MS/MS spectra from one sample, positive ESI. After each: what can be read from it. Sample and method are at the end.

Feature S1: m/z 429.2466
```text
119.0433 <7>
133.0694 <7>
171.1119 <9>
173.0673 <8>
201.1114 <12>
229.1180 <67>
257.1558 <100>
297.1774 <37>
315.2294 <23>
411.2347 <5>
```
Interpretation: Ion formula C22H37O8+; adduct and structure open. This scan alone may not settle the call. Much of the strong signal is not assigned to this ion. It comes off at 4.8 min.

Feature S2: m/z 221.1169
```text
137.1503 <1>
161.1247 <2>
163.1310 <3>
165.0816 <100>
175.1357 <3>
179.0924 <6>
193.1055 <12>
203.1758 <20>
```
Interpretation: Ion formula C13H17O3+; adduct and structure open. This scan alone may not settle the call. Much of the strong signal is not assigned to this ion. It comes off at 4.9 min.

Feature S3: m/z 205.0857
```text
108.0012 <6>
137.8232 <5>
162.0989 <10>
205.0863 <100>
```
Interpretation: Tentative composition C12H13O3+. This scan alone may not settle the call. It comes off at 5.0 min.

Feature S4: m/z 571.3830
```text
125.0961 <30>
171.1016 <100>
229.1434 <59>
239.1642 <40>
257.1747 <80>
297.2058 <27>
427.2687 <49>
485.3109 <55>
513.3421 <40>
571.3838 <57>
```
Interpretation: Fragment formulas: 257.1747 C14H25O4+, 229.1434 C12H21O4+, 171.1016 C9H15O3+. Tentative composition C31H55O9+. It comes off at 5.0 min.

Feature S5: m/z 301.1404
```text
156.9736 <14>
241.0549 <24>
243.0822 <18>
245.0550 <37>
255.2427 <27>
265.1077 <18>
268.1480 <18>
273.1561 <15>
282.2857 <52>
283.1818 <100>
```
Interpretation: Tentative composition C16H22NaO4+. This scan alone may not settle the call. It comes off at 5.4 min.

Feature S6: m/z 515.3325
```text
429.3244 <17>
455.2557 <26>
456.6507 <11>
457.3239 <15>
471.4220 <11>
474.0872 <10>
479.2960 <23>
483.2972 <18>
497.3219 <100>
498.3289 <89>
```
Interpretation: Tentative composition C29H48NaO6+. It comes off at 5.4 min.

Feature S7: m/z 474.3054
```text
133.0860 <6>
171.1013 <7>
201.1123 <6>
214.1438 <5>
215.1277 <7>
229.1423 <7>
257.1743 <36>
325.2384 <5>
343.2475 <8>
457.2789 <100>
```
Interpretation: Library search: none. Tentative formulas, best first: C24H44NO8+, score 0.89. Top candidate: [M+NH4]+ of C24H40O8. Precursor loses NH3 to 457.2789. Fragments with one fitting formula: 171.1013 C9H15O3+, 133.0860 C6H13O3+. It comes off at 5.6 min.

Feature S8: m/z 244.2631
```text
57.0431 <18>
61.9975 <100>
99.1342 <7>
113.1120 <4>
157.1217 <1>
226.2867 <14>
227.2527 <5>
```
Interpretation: Tentative composition C15H34NO+. Much of the strong signal is not assigned to this ion. It comes off at 5.7 min.

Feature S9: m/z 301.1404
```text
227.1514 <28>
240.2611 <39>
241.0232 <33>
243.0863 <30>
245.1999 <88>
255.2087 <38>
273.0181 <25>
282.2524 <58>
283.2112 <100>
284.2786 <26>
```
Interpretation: Tentative composition C16H22NaO4+. This scan alone may not settle the call. It comes off at 5.8 min.

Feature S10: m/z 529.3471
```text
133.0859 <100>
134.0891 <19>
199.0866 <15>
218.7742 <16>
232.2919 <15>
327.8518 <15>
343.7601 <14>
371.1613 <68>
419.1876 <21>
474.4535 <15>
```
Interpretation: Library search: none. Formula: undetermined. Fragments with one fitting formula: 133.0859 C6H13O3+. It comes off at 5.9 min.

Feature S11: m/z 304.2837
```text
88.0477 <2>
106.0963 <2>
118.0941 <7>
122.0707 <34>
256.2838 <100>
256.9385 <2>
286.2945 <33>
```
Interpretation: Tentative composition C17H38NO3+. This scan alone may not settle the call. It comes off at 5.9 min.

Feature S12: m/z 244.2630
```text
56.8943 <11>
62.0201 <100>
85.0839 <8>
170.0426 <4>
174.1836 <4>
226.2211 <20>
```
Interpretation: Tentative composition C15H34NO+. Much of the strong signal is not assigned to this ion. It comes off at 6.2 min.

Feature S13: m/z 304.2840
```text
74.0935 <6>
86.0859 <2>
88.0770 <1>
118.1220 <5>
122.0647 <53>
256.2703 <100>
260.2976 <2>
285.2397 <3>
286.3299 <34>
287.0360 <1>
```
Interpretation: Tentative composition C17H38NO3+. This scan alone may not settle the call. Much of the strong signal is not assigned to this ion. It comes off at 6.2 min.

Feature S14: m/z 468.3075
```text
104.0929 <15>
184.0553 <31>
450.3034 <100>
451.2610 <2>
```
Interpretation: Tentative composition C22H47NO7P+. It comes off at 6.2 min.

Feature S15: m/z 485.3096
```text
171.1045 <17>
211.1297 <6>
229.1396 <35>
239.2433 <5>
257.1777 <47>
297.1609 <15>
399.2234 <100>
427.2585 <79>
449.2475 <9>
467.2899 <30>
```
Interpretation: Ion formula C26H45O8+; adduct and structure open. Another ion of the same compound would help confirm this. Much of the strong signal is not assigned to this ion. It comes off at 6.2 min.

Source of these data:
Organism or sample type: Homo sapiens
Extract: modified Folch chloroform/methanol
Method: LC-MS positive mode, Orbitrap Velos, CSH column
Material: plasma
Dataset: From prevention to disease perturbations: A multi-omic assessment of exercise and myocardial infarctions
